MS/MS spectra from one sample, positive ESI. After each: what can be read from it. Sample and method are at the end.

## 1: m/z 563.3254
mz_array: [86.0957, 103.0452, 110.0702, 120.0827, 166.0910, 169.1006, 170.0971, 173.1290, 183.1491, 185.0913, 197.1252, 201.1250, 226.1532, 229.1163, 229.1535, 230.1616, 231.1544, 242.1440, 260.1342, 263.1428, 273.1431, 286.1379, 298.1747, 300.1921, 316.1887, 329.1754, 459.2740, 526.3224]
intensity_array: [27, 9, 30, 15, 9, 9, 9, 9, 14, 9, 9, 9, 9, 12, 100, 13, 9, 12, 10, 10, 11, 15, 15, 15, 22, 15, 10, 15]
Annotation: Fragments with one fitting formula: 169.1006 C13H13+, 110.0702 C5H8N3+, 86.0957 C5H12N+. RT 4.1 min.

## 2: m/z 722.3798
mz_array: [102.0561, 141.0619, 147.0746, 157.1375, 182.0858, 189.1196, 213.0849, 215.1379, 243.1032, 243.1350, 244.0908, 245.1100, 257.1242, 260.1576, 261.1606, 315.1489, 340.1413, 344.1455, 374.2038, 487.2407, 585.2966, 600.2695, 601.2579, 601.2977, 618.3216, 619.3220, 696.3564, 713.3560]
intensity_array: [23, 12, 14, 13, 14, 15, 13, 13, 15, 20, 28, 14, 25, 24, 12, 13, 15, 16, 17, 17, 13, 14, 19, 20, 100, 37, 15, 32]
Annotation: Unassigned. RT 4.2 min.

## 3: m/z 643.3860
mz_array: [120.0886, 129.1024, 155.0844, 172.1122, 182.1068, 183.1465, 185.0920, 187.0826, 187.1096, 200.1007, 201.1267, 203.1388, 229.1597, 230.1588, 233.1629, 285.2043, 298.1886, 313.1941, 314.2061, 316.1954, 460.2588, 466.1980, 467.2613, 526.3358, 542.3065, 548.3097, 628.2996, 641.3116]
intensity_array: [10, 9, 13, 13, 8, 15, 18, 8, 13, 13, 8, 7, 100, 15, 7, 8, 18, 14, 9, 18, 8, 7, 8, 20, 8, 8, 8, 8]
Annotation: Fragments with one fitting formula: 172.1122 C12H14N+, 155.0844 C12H11+, 129.1024 C6H13N2O+. RT 4.6 min.

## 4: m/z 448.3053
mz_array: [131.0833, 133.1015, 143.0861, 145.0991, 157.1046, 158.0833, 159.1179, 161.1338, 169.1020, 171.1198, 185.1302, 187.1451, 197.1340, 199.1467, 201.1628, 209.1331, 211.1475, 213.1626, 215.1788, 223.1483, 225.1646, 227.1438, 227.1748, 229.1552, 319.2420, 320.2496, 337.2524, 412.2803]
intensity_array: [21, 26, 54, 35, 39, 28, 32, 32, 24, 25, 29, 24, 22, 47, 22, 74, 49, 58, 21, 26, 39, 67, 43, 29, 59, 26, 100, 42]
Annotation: Ion formula C26H42NO5+; adduct and structure open. Another ion of the same compound would help confirm this. RT 5.0 min.

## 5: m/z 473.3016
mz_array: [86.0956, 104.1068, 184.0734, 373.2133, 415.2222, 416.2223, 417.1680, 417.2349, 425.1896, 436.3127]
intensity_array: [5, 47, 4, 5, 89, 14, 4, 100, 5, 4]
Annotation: Fragments with one fitting formula: 104.1068 C5H14NO+, 86.0956 C5H12N+. RT 6.2 min.

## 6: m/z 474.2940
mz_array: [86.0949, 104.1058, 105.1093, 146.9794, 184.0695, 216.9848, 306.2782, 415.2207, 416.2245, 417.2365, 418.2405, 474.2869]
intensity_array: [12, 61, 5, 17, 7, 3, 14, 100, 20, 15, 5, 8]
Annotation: Likely the lipid LPC O-14:1 (C22H46NO6P, [M+Na]+). Confidence 0.76. RT 6.2 min.
Peaks:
m/z 104.1058 C5H14NO+
m/z 306.2782 C20H36NO+
m/z 415.2207 C19H37NaO6P+ loss of C3H9N
m/z 417.2365 C19H39NaO6P+ loss of C3H7N

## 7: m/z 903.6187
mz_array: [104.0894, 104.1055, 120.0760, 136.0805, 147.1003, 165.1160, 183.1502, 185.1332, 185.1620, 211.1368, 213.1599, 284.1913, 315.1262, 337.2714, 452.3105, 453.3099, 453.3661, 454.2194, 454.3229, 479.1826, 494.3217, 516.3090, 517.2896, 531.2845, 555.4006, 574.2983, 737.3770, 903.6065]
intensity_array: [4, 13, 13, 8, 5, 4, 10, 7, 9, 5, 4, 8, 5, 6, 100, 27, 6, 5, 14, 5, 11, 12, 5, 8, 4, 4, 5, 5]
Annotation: A weak lead: LPC O-14:1, C22H46NO6P, [2M+H]+. Another ion of the same compound would help confirm this. Confidence 0.68. RT 6.3 min.
Peaks:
m/z 147.1003 C7H15O3+
m/z 213.1599 C11H21N2O2+
m/z 337.2714 C21H37O3+
m/z 452.3105 C22H47NO6P+
m/z 453.3661 C26H49N2O4+
m/z 494.3217 C24H49NO7P+
m/z 531.2845 C23H49O9P2+

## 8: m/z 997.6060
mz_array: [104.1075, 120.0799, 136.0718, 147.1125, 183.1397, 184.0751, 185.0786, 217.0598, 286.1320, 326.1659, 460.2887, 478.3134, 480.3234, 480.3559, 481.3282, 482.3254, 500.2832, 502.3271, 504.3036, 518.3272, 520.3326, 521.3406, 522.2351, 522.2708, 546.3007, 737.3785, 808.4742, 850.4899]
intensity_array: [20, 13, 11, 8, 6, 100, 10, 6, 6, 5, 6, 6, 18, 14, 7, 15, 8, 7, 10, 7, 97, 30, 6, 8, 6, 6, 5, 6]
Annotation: Fragments with one fitting formula: 147.1125 C6H15N2O2+, 120.0799 C8H10N+, 104.1075 C5H14NO+. RT 6.4 min.

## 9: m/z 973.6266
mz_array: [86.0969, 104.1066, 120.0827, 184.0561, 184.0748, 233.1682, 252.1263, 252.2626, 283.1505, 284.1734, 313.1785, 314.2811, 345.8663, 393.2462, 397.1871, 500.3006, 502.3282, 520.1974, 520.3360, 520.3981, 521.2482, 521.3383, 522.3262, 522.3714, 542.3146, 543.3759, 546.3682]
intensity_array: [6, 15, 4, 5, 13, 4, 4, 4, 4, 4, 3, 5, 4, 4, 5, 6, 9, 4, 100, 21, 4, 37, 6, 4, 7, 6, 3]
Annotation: Fragments with one fitting formula: 104.1066 C5H14NO+, 86.0969 C5H12N+. RT 6.5 min.

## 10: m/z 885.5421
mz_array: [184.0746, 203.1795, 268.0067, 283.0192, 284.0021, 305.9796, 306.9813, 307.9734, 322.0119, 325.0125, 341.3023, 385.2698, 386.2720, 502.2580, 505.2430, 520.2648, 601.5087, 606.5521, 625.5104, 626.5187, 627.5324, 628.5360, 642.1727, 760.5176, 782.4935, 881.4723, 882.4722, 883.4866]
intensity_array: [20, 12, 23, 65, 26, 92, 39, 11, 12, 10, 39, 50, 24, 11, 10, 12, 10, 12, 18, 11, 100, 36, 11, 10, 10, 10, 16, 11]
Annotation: Ion formula probably C47H82O13P+. Another ion of the same compound would help confirm this. Confidence 0.63. RT 9.3 min.
Peaks:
m/z 203.1795 C15H23+
m/z 283.0192 C8H12O9P+
m/z 341.3023 C21H41O3+
m/z 385.2698 C18H42O6P+
m/z 505.2430 C27H37O9+
m/z 627.5324 C41H71O4+

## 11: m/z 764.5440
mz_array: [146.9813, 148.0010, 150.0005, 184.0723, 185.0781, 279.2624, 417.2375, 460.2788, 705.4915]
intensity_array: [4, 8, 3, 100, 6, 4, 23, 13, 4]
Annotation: Likely the lipid PS 34:0 (C40H78NO10P, [M+H]+). Confidence 0.73. RT 9.5 min.
Peaks:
m/z 184.0723 C5H15NO4P+
m/z 417.2375 C21H38O6P+

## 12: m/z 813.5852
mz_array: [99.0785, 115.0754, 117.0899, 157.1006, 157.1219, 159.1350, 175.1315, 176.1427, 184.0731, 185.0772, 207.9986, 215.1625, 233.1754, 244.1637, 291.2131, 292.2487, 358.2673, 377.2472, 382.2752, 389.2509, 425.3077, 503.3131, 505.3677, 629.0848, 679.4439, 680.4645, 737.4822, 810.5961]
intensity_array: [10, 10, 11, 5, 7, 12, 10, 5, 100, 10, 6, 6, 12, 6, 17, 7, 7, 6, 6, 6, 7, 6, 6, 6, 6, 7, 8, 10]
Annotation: Fragments with one fitting formula: 157.1006 C12H13+, 115.0754 C6H11O2+. RT 9.8 min.

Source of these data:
Organism: Mus musculus
Instrument: maXis
Method: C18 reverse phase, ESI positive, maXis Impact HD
Treatment: gavage of Glycocholic acid
Health: healthy
Background: antibiotic treated (ampicillin, vancomycin, neomycin, metronidazole)
Material: stomach
Extract: methanol-water (7:3)
Dataset: Antibiotic Mice All Tissue
